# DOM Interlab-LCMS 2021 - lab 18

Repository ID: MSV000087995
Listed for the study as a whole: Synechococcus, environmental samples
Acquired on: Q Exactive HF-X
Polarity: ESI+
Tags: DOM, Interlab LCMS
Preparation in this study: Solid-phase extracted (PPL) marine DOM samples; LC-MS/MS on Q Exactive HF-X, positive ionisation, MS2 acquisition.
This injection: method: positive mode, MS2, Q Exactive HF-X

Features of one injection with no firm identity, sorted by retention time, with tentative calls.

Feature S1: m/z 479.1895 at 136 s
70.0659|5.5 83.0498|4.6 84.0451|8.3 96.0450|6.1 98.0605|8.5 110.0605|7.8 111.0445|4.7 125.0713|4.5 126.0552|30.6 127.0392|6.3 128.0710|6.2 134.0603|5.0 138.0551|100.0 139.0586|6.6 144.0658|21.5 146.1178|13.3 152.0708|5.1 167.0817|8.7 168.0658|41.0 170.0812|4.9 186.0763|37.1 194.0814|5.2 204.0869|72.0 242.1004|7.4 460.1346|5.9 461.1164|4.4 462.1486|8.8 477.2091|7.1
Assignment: Likely (NAG)(NAM)-None, CC(=O)NC1C(OC2C(CO)OC(O)C(NC(C)=O)C2OC(C)C(=O)O)OC(CO)C(O)C1O or a close isomer (C19H32N2O13, [M+H-H2O]+). Likely class: Organooxygen compounds. (p = 0.78).
Structure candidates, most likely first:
- (NAG)(NAM)-None, CC(=O)NC1C(OC2C(CO)OC(O)C(NC(C)=O)C2OC(C)C(=O)O)OC(CO)C(O)C1O as [M+H-H2O]+: 0.46
- (NAG)(anNAM)-None, CC(=O)NC1C(OC2C3COC(O3)C(NC(C)=O)C2OC(C)C(=O)O)OC(CO)C(O)C1O as [M+H]+: 0.07
- beta-MurNAc-(1->4)-GlcpNAc, CC(=O)NC1C(O)OC(CO)C(OC2OC(CO)C(O)C(OC(C)C(=O)O)C2NC(C)=O)C1O as [M+H-H2O]+: 0.07
- CC(=O)NC1C(OC(=O)C(C)OC2C(O)C(CO)OC(O)C2NC(C)=O)OC(CO)C(O)C1O as [M+H-H2O]+: 0.03
- something else: 0.37
Peak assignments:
- 70.0659 = C4H8N+
- 83.0498 = C5H7O+
- 84.0451 = C4H6NO+
- 96.0450 = C5H6NO+
- 98.0605 = C5H8NO+
- 110.0605 = C6H8NO+
- 111.0445 = C6H7O2+
- 125.0713 = C6H9N2O+
- 126.0552 = C6H8NO2+
- 127.0392 = C6H7O3+
- 128.0710 = C6H10NO2+
- 134.0603 = C8H8NO+
- 138.0551 = C7H8NO2+
- 144.0658 = C6H10NO3+
- 146.1178 = C7H16NO2+
- 152.0708 = C8H10NO2+
- 167.0817 = C8H11N2O2+
- 168.0658 = C8H10NO3+
- 170.0812 = C8H12NO3+
- 186.0763 = C8H12NO4+
- 194.0814 = C10H12NO3+
- 204.0869 = C8H14NO5+

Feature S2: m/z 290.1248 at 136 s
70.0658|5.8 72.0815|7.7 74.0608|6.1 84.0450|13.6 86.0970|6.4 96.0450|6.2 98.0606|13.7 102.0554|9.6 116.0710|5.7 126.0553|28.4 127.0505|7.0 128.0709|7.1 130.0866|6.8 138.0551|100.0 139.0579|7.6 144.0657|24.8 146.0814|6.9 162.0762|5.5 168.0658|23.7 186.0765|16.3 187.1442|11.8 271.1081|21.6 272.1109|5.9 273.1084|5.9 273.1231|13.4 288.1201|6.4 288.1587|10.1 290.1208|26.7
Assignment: Likely formula C12H19NO7 ([M+H]+, ion C12H20NO7+). (p = 0.86).
Peak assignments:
- 70.0658 = C4H8N+
- 72.0815 = C4H10N+
- 74.0608 = C3H8NO+
- 84.0450 = C4H6NO+
- 86.0970 = C5H12N+
- 96.0450 = C5H6NO+
- 98.0606 = C5H8NO+
- 102.0554 = C4H8NO2+
- 116.0710 = C5H10NO2+
- 126.0553 = C6H8NO2+
- 128.0709 = C6H10NO2+
- 130.0866 = C6H12NO2+
- 138.0551 = C7H8NO2+
- 144.0657 = C6H10NO3+
- 146.0814 = C6H12NO3+
- 162.0762 = C6H12NO4+
- 168.0658 = C8H10NO3+
- 186.0765 = C8H12NO4+
- 290.1208 = precursor

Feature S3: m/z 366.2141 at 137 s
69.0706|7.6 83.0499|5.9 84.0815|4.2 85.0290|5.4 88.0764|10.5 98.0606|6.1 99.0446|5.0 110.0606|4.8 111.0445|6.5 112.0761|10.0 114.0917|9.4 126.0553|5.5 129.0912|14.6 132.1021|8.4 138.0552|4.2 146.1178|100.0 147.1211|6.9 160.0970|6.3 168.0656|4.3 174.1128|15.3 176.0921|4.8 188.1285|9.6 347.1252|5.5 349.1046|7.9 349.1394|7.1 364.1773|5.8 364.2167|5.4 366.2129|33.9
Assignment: Formula candidates: C16H32NO8+ 0.54. If C16H32NO8+: fragments: 188.1285 C9H18NO3+, 176.0921 C7H14NO4+, 174.1128 C8H16NO3+, 168.0656 C8H10NO3+, 160.0970 C7H14NO3+, 129.0912 C7H13O2+, 111.0445 C6H7O2+, 99.0446 C5H7O2+, 85.0290 C4H5O2+, 83.0499 C5H7O+, 69.0706 C5H9+.

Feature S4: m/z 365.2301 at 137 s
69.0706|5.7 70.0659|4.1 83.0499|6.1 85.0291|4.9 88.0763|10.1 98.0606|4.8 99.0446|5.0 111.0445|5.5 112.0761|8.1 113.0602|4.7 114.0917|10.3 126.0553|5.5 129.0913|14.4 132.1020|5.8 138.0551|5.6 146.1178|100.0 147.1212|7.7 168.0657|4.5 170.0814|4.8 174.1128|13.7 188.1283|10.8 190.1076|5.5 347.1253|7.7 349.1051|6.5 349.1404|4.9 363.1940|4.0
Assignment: Formula candidates: C16H33N2O7+ 0.29. Fragments with one fitting formula: 112.0761 C6H10NO+, 111.0445 C6H7O2+, 99.0446 C5H7O2+, 88.0763 C4H10NO+, 83.0499 C5H7O+, 69.0706 C5H9+.

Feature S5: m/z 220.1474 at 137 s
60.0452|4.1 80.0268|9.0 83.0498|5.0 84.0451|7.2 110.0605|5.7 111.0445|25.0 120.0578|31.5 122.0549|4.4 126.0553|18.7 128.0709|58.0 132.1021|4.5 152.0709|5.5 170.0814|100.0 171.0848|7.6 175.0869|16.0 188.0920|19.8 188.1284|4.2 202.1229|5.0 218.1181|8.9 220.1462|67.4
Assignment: Tentative composition C11H23ClNO+. The call may need more than this one scan.

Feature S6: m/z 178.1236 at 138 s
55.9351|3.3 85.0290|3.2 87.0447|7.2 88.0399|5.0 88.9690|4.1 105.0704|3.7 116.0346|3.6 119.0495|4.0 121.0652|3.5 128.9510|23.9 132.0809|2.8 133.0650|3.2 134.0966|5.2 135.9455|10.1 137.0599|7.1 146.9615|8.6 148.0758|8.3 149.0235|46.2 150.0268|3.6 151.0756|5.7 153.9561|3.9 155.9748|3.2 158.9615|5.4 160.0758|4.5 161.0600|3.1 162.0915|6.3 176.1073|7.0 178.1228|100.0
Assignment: Tentative composition C11H16NO+.

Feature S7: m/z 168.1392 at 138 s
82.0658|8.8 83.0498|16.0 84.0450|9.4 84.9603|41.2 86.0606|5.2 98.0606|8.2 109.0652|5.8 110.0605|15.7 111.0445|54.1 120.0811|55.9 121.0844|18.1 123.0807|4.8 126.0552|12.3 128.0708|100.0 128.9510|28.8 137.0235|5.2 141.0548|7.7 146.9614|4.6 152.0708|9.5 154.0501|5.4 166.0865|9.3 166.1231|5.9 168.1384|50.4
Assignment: Tentative composition C10H18NO+. Much of the strong signal is not assigned to this ion.

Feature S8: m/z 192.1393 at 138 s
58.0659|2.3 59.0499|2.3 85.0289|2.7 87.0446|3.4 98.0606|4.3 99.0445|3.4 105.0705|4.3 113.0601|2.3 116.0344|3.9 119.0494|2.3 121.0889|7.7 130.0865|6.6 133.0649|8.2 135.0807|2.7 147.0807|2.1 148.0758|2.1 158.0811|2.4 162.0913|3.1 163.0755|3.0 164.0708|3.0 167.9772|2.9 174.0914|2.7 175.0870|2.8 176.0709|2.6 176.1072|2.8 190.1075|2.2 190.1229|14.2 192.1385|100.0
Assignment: Tentative composition C12H18NO+.

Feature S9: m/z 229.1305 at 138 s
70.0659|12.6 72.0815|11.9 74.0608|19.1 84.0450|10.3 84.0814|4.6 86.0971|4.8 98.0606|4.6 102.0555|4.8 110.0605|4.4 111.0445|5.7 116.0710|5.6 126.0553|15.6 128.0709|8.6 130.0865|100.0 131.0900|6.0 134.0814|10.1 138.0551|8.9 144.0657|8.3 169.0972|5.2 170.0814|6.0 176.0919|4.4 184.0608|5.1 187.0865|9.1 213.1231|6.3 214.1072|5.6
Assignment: Tentative composition C9H17N4O3+. The call may need more than this one scan. (p = 0.66).
Peak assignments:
- 70.0659 = C4H8N+
- 72.0815 = C4H10N+
- 74.0608 = C3H8NO+
- 84.0450 = C4H6NO+
- 84.0814 = C5H10N+
- 86.0971 = C5H12N+
- 98.0606 = C5H8NO+
- 102.0555 = C4H8NO2+
- 110.0605 = C6H8NO+
- 111.0445 = C6H7O2+
- 116.0710 = C5H10NO2+
- 126.0553 = C6H8NO2+
- 128.0709 = C6H10NO2+
- 130.0865 = C6H12NO2+ (loss of C3H5N3O)
- 134.0814 = C5H12NO3+ (loss of C4H5N3)
- 138.0551 = C7H8NO2+ (loss of C2H9N3O)
- 144.0657 = C6H10NO3+ (loss of C3H7N3)
- 169.0972 = C8H13N2O2+ (loss of CH4N2O)
- 170.0814 = C8H12NO3+ (loss of CH5N3)

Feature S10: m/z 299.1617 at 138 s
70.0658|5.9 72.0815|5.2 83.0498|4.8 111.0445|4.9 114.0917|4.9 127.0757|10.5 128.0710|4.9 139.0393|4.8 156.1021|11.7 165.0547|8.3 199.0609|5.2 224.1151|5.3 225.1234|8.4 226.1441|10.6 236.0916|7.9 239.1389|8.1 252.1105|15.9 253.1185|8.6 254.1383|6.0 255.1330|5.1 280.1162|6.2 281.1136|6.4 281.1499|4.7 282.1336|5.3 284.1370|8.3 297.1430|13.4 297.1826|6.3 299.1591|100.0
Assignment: Tentative composition C14H23N2O5+. Another ion of the same compound would help confirm this. (p = 0.66).
Peak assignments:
- 70.0658 = C4H8N+
- 72.0815 = C4H10N+
- 83.0498 = C5H7O+
- 111.0445 = C6H7O2+
- 114.0917 = C6H12NO+
- 127.0757 = C7H11O2+
- 128.0710 = C6H10NO2+
- 139.0393 = C7H7O3+
- 156.1021 = C8H14NO2+
- 165.0547 = C9H9O3+
- 199.0609 = C9H11O5+
- 224.1151 = C11H16N2O3+•
- 225.1234 = C11H17N2O3+ (loss of C3H6O2)
- 226.1441 = C12H20NO3+ (loss of C2H3NO2)
- 236.0916 = C12H14NO4+ (loss of C2H9NO)
- 239.1389 = C12H19N2O3+ (loss of C2H4O2)
- 252.1105 = C12H16N2O4+•
- 253.1185 = C12H17N2O4+ (loss of C2H6O)
- 254.1383 = C13H20NO4+ (loss of CH3NO)
- 281.1499 = C14H21N2O4+ (loss of H2O)
- 282.1336 = C14H20NO5+ (loss of NH3)
- 284.1370 = C13H20N2O5+•
- 299.1591 = precursor

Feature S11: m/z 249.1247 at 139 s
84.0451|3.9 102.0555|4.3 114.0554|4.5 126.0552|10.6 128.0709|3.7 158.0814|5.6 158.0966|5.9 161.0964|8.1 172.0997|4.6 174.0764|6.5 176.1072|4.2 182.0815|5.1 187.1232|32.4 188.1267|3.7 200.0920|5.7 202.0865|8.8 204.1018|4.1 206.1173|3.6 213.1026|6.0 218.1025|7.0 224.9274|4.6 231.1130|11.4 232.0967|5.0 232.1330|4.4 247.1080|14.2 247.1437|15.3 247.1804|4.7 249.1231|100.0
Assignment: Tentative composition C13H17N2O3+. (p = 0.72).
Peak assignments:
- 84.0451 = C4H6NO+
- 102.0555 = C4H8NO2+
- 114.0554 = C5H8NO2+
- 126.0552 = C6H8NO2+
- 128.0709 = C6H10NO2+
- 158.0814 = C7H12NO3+ (loss of C6H5N)
- 158.0966 = C11H12N+ (loss of C2H5NO3)
- 161.0964 = C11H13O+ (loss of C2H4N2O2)
- 172.0997 = C11H12N2+•
- 176.1072 = C11H14NO+ (loss of C2H3NO2)
- 182.0815 = C9H12NO3+ (loss of C4H5N)
- 187.1232 = C12H15N2+ (loss of CH2O3)
- 202.0865 = C12H12NO2+ (loss of CH5NO)
- 204.1018 = C12H14NO2+ (loss of CH3NO)
- 206.1173 = C12H16NO2+ (loss of HNCO)
- 213.1026 = C13H13N2O+ (loss of 2 H2O)
- 231.1130 = C13H15N2O2+ (loss of H2O)
- 232.0967 = C13H14NO3+ (loss of NH3)
- 249.1231 = precursor

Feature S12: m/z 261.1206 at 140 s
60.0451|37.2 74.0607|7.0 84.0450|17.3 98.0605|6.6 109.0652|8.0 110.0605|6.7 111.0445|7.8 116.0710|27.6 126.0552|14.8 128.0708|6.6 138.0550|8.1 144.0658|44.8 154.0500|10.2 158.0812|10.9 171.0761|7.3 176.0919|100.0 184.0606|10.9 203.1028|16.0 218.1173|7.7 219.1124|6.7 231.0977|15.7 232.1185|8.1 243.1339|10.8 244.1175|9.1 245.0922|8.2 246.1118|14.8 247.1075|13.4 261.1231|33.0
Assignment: Formula candidates: C9H17N4O5+ 0.18. Fragments with one fitting formula: 171.0761 C7H11N2O3+, 144.0658 C6H10NO3+, 116.0710 C5H10NO2+, 111.0445 C6H7O2+, 110.0605 C6H8NO+, 109.0652 C7H9O+, 98.0605 C5H8NO+, 84.0450 C4H6NO+, 74.0607 C3H8NO+, 60.0451 C2H6NO+. Often a marker: 84.0450 (glutamate or glutamine fragment); isomers are possible.

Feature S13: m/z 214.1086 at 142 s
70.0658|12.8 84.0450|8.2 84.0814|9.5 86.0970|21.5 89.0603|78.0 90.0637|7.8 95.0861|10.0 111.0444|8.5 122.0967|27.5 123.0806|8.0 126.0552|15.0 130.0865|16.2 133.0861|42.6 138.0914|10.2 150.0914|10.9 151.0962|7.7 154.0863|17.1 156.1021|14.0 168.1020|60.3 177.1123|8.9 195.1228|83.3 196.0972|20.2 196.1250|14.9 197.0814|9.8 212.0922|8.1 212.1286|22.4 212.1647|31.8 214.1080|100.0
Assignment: Likely formula C10H15NO4 ([M+H]+, ion C10H16NO4+). Likely class: Carboxylic acids and derivatives. (p = 0.97).
Peak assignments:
- 70.0658 = C4H8N+
- 84.0450 = C4H6NO+
- 84.0814 = C5H10N+
- 86.0970 = C5H12N+
- 89.0603 = C4H9O2+
- 95.0861 = C7H11+
- 111.0444 = C6H7O2+
- 122.0967 = C8H12N+ (loss of C2H4O4)
- 123.0806 = C8H11O+ (loss of C2H5NO3)
- 126.0552 = C6H8NO2+ (loss of C4H8O2)
- 130.0865 = C6H12NO2+ (loss of C4H4O2)
- 133.0861 = C6H13O3+ (loss of C4H3NO)
- 138.0914 = C8H12NO+ (loss of C2H4O3)
- 150.0914 = C9H12NO+ (loss of CH2O2 + H2O)
- 154.0863 = C8H12NO2+ (loss of C2H4O2)
- 156.1021 = C8H14NO2+ (loss of C2H2O2)
- 168.1020 = C9H14NO2+ (loss of CH2O2)
- 196.0972 = C10H14NO3+ (loss of H2O)
- 197.0814 = C10H13O4+ (loss of NH3)
- 214.1080 = precursor

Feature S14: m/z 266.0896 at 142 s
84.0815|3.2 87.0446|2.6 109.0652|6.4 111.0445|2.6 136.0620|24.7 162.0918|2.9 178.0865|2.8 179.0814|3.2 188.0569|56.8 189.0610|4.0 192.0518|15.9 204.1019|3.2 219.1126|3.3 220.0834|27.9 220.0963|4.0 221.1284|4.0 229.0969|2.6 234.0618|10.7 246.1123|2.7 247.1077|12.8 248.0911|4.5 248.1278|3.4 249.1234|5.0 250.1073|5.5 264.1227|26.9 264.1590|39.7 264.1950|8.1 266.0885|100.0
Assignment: Tentative composition C10H12N5O4+. (p = 0.54).
Peak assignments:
- 87.0446 = C4H7O2+
- 109.0652 = C7H9O+
- 111.0445 = C6H7O2+
- 136.0620 = C5H6N5+
- 179.0814 = C9H11N2O2+ (loss of CHN3O2)
- 188.0569 = C8H6N5O+ (loss of C2H6O3)
- 192.0518 = C7H6N5O2+ (loss of C3H6O2)
- 220.0834 = C9H10N5O2+ (loss of CH2O2)
- 234.0618 = C9H8N5O3+ (loss of CH4O)
- 266.0885 = precursor

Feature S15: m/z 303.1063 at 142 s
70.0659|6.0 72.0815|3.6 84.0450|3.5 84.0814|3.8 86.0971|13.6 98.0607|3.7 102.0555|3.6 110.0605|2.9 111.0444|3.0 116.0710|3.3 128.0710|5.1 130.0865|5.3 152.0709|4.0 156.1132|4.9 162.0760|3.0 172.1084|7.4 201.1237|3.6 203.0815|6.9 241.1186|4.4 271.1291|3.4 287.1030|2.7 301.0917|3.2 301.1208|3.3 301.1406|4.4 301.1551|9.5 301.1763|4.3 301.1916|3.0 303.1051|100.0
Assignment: Fragments with one fitting formula: 156.1132 C7H14N3O+, 116.0710 C5H10NO2+, 111.0444 C6H7O2+, 110.0605 C6H8NO+, 102.0555 C4H8NO2+, 98.0607 C5H8NO+, 86.0971 C5H12N+, 84.0814 C5H10N+, 84.0450 C4H6NO+, 72.0815 C4H10N+, 70.0659 C4H8N+. Often a marker: 86.0971 (leucine or isoleucine immonium), 84.0814 (lysine or pipecolate immonium), 84.0450 (glutamate or glutamine fragment); isomers are possible.

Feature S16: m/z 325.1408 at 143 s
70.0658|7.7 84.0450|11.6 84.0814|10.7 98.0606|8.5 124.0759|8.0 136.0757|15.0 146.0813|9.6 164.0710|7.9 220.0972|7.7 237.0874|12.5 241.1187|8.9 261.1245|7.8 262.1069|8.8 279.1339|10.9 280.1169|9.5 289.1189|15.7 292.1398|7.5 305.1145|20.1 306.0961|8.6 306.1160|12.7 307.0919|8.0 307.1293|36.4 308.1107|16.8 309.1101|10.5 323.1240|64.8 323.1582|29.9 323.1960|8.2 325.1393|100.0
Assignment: Composition C15H21N2O6+; not identified further. (p = 0.98).
Peak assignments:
- 70.0658 = C4H8N+
- 84.0450 = C4H6NO+
- 84.0814 = C5H10N+
- 98.0606 = C5H8NO+
- 124.0759 = C7H10NO+
- 136.0757 = C8H10NO+
- 146.0813 = C6H12NO3+
- 164.0710 = C9H10NO2+
- 220.0972 = C12H14NO3+
- 237.0874 = C11H13N2O4+ (loss of C4H8O2)
- 241.1187 = C11H17N2O4+ (loss of C4H4O2)
- 261.1245 = C14H17N2O3+ (loss of CH2O2 + H2O)
- 262.1069 = C14H16NO4+ (loss of CH5NO2)
- 279.1339 = C14H19N2O4+ (loss of CH2O2)
- 289.1189 = C15H17N2O4+ (loss of 2 H2O)
- 307.1293 = C15H19N2O5+ (loss of H2O)
- 309.1101 = C14H17N2O6+ (loss of CH4)
- 325.1393 = precursor

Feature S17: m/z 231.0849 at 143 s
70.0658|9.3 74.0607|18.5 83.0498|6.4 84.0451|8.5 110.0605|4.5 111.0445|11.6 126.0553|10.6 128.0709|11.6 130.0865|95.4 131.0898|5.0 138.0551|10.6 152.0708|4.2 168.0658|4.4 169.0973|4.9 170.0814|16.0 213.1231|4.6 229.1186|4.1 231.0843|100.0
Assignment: Tentative composition C8H16NaO6+. Another ion of the same compound would help confirm this.

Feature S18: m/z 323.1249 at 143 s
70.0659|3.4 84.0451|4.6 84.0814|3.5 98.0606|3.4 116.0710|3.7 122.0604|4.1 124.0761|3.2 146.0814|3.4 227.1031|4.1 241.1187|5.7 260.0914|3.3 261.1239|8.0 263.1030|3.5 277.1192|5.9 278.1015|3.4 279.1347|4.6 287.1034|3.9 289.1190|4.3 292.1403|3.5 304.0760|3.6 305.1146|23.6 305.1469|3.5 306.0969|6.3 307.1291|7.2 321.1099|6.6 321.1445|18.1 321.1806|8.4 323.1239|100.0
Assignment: Tentative composition C15H19N2O6+. (p = 0.64).
Peak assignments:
- 70.0659 = C4H8N+
- 84.0451 = C4H6NO+
- 84.0814 = C5H10N+
- 98.0606 = C5H8NO+
- 116.0710 = C5H10NO2+
- 122.0604 = C7H8NO+
- 124.0761 = C7H10NO+
- 146.0814 = C6H12NO3+
- 227.1031 = C10H15N2O4+ (loss of C5H4O2)
- 241.1187 = C11H17N2O4+ (loss of C4H2O2)
- 260.0914 = C14H14NO4+ (loss of CH5NO2)
- 261.1239 = C14H17N2O3+ (loss of CH2O3)
- 263.1030 = C13H15N2O4+ (loss of C2H4O2)
- 277.1192 = C14H17N2O4+ (loss of CH2O2)
- 278.1015 = C14H16NO5+ (loss of CH3NO)
- 279.1347 = C14H19N2O4+ (loss of CO2)
- 287.1034 = C15H15N2O4+ (loss of 2 H2O)
- 305.1146 = C15H17N2O5+ (loss of H2O)
- 306.0969 = C15H16NO6+ (loss of NH3)
- 323.1239 = precursor

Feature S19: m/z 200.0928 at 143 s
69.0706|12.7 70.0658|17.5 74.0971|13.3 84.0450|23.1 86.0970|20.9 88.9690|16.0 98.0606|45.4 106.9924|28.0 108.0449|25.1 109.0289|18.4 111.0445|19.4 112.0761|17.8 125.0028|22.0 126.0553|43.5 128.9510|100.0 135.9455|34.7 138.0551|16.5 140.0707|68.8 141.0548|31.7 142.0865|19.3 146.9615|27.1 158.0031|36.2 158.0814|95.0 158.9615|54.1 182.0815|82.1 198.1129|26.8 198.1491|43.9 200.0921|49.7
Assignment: Composition C9H14NO4+; not identified further. (p = 0.98).
Peak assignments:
- 69.0706 = C5H9+
- 70.0658 = C4H8N+
- 84.0450 = C4H6NO+
- 86.0970 = C5H12N+
- 98.0606 = C5H8NO+
- 108.0449 = C6H6NO+ (loss of C3H8O3)
- 109.0289 = C6H5O2+ (loss of C3H9NO2)
- 111.0445 = C6H7O2+ (loss of C3H7NO2)
- 112.0761 = C6H10NO+ (loss of C3H4O3)
- 126.0553 = C6H8NO2+ (loss of C3H6O2)
- 138.0551 = C7H8NO2+ (loss of C2H6O2)
- 140.0707 = C7H10NO2+ (loss of C2H4O2)
- 141.0548 = C7H9O3+ (loss of C2H5NO)
- 142.0865 = C7H12NO2+ (loss of C2H2O2)
- 158.0814 = C7H12NO3+ (loss of C2H2O)
- 182.0815 = C9H12NO3+ (loss of H2O)
- 200.0921 = precursor
